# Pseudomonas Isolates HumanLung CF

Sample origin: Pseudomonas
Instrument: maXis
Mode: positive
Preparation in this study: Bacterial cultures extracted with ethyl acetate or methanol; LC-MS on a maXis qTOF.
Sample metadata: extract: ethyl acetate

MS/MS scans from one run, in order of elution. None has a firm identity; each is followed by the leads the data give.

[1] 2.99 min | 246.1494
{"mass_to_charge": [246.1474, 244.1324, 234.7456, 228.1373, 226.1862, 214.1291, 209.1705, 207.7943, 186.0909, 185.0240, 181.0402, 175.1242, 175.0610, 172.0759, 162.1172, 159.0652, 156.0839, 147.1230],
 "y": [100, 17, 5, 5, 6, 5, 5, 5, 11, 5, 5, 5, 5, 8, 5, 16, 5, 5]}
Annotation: Best ion formula, uncertain: C15H20NO2+.

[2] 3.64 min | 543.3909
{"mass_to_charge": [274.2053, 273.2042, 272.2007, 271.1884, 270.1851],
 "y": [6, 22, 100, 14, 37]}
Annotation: Best ion formula, uncertain: C36H51N2O2+.
Annotated peaks: 272.2007 C18H26NO+; 270.1851 C18H24NO+

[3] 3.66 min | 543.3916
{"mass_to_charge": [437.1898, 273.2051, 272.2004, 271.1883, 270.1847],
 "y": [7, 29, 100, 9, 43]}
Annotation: Best ion formula, uncertain: C36H51N2O2+.
Annotated peaks: 272.2004 C18H26NO+; 270.1847 C18H24NO+
